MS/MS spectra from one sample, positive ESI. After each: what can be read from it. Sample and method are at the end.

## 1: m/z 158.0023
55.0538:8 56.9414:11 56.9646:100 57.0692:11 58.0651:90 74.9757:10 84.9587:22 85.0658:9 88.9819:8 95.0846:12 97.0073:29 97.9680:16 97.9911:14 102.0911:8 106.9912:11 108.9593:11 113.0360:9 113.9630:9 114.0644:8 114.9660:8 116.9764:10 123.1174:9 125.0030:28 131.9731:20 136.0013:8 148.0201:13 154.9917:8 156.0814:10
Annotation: Reads as calcium adduct ion (CaC6H7ONa+). Observed at 267 s.

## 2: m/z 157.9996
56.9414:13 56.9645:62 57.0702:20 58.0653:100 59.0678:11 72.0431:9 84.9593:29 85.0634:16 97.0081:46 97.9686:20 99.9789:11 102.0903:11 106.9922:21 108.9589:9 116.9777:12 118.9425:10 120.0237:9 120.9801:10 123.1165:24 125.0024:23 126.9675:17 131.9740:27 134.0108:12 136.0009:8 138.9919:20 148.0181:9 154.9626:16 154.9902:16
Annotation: Reads as calcium adduct ion (CaC4H5N3Na+). Observed at 232 s.

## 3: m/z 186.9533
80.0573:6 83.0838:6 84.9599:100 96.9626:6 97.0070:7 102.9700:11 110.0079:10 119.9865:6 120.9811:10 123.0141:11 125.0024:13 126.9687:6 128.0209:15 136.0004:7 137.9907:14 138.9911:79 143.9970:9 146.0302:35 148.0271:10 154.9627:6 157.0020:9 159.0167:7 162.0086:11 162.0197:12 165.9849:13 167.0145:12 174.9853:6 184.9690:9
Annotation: Reads as calcium adduct ion (CaC8H3OS+). A better scan would help confirm this. Observed at 126 s.

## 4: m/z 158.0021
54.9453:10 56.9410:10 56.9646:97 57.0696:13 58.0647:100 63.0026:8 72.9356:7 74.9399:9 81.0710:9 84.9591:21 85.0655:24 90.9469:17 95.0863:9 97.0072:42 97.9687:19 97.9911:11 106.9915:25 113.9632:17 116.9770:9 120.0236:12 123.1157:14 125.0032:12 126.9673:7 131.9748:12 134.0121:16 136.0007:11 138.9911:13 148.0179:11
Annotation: Reads as calcium adduct ion (CaC6H7ONa+). Observed at 259 s.

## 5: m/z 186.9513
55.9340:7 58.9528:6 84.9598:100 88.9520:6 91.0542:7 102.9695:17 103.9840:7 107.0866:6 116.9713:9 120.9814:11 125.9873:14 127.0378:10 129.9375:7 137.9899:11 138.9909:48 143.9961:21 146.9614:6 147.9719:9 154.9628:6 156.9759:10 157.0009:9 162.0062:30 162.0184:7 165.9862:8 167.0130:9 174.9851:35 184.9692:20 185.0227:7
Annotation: Reads as calcium adduct ion (CaC8H3OS+). A better scan would help confirm this. Observed at 180 s.

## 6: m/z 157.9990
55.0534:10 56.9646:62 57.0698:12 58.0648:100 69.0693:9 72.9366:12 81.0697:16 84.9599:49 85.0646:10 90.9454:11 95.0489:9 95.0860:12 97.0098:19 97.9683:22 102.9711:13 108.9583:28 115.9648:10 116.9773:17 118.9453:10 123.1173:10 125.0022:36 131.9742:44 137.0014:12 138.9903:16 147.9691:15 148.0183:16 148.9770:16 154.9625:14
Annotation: Reads as calcium adduct ion (CaC4H5N3Na+). Observed at 222 s.

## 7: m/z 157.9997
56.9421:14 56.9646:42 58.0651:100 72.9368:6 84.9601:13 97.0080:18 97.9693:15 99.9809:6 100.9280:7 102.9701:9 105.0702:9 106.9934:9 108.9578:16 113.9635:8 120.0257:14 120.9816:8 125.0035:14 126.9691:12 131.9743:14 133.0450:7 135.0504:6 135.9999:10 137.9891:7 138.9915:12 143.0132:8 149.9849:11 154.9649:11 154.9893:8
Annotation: Reads as calcium adduct ion (CaC4H5N3Na+). Observed at 160 s.

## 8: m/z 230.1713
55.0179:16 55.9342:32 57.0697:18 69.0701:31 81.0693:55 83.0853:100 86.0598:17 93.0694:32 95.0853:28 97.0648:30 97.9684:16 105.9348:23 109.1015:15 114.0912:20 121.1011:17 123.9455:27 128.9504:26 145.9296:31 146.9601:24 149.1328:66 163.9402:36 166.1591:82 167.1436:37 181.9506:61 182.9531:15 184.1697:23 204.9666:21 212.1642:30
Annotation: Ion formula probably C12H24NO3+. Observed at 399 s.
Peak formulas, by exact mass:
  55.0179 C3H3O+ (loss of C9H21NO2)
  57.0697 C4H9+ (loss of C8H15NO3)
  69.0701 C5H9+ (loss of C7H15NO3)
  81.0693 C6H9+ (loss of C6H15NO3)
  83.0853 C6H11+ (loss of C6H13NO3)
  86.0598 C4H8NO+ (loss of C8H16O2)
  93.0694 C7H9+ (loss of C5H15NO3)
  95.0853 C7H11+ (loss of C5H13NO3)
  97.0648 C6H9O+ (loss of C6H15NO2)
  109.1015 C8H13+ (loss of C4H11NO3)
  114.0912 C6H12NO+ (loss of C6H12O2)
  121.1011 C9H13+ (loss of C3H11NO3)
  149.1328 C11H17+ (loss of CH7NO3)
  166.1591 C11H20N+ (loss of CH2O2 + H2O)
  167.1436 C11H19O+ (loss of CH5NO2)
  184.1697 C11H22NO+ (loss of CH2O2)
  212.1642 C12H22NO2+ (loss of H2O)

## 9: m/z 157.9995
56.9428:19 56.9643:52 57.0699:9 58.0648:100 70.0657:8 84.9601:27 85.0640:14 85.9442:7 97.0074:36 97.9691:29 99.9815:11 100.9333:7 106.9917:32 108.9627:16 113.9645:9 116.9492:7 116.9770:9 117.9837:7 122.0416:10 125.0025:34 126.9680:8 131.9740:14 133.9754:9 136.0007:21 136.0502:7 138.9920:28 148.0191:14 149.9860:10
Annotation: Reads as calcium adduct ion (CaC4H5N3Na+). Observed at 169 s.

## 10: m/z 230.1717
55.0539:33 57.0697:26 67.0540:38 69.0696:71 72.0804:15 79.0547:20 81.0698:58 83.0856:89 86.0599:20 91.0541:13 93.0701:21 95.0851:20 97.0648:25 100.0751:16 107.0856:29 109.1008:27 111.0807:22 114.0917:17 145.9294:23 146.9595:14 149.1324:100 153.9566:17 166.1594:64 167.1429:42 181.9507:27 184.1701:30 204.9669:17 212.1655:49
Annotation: Ion formula probably C12H24NO3+. Observed at 403 s.
Peak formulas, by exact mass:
  55.0539 C4H7+ (loss of C8H17NO3)
  57.0697 C4H9+ (loss of C8H15NO3)
  67.0540 C5H7+ (loss of C7H17NO3)
  69.0696 C5H9+ (loss of C7H15NO3)
  72.0804 C4H10N+ (loss of C8H14O3)
  79.0547 C6H7+ (loss of C6H17NO3)
  81.0698 C6H9+ (loss of C6H15NO3)
  83.0856 C6H11+ (loss of C6H13NO3)
  86.0599 C4H8NO+ (loss of C8H16O2)
  91.0541 C7H7+ (loss of C5H17NO3)
  93.0701 C7H9+ (loss of C5H15NO3)
  95.0851 C7H11+ (loss of C5H13NO3)
  97.0648 C6H9O+ (loss of C6H15NO2)
  100.0751 C5H10NO+ (loss of C7H14O2)
  107.0856 C8H11+ (loss of C4H13NO3)
  109.1008 C8H13+ (loss of C4H11NO3)
  111.0807 C7H11O+ (loss of C5H13NO2)
  114.0917 C6H12NO+ (loss of C6H12O2)
  149.1324 C11H17+ (loss of CH7NO3)
  166.1594 C11H20N+ (loss of CH2O2 + H2O)
  167.1429 C11H19O+ (loss of CH5NO2)
  184.1701 C11H22NO+ (loss of CH2O2)
  212.1655 C12H22NO2+ (loss of H2O)

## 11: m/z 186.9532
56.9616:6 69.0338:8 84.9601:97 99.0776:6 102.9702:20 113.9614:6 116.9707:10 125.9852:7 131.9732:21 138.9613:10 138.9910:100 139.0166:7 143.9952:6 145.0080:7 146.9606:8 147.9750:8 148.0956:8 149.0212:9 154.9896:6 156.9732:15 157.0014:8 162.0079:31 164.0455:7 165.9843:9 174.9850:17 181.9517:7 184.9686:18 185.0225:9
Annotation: Reads as calcium adduct ion (CaC8H3OS+). Observed at 245 s.

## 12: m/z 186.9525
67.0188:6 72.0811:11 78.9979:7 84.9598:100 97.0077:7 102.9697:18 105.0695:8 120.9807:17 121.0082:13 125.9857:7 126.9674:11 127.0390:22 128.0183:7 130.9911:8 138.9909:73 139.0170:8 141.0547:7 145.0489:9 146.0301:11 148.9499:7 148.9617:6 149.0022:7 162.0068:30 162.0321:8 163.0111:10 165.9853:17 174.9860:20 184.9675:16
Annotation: Reads as calcium adduct ion (CaC8H3OS+). A better scan would help confirm this. Observed at 151 s.

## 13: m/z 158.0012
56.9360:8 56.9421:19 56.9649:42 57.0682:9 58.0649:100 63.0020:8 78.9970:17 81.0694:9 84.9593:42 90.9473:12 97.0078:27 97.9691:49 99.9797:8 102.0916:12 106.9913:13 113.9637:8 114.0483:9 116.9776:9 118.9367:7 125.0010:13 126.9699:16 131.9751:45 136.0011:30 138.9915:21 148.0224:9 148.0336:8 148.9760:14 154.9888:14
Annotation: Reads as calcium adduct ion (CaC6H7ONa+). Observed at 171 s.

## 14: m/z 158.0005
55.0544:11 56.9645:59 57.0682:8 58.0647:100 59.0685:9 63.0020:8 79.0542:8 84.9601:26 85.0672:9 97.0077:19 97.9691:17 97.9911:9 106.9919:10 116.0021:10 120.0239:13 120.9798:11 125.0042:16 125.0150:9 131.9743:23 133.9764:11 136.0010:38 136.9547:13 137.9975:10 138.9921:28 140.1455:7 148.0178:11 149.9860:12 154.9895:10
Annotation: Reads as calcium adduct ion (CaC4H5N3Na+). Observed at 152 s.

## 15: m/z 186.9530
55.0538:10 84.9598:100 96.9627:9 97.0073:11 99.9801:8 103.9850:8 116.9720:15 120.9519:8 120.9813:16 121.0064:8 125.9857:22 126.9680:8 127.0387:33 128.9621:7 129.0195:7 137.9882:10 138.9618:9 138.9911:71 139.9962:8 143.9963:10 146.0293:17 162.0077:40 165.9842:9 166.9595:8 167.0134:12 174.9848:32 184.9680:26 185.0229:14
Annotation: Reads as calcium adduct ion (CaC8H3OS+). Observed at 149 s.

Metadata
Species: Taonia atomaria
Instrument: LCMS q-TOF
Preparation in this study: Thallus parts dipped 5 s in MeOH, dried under N2, redissolved in MeOH; UHPLC Kinetex Phenyl-Hexyl column, Bruker QToF Impact II, positive ESI.
Extract: methanol surface dip (5 s)
Material: thallus surface
Data set: Taonia atomaria intrathallE project LCMS pos
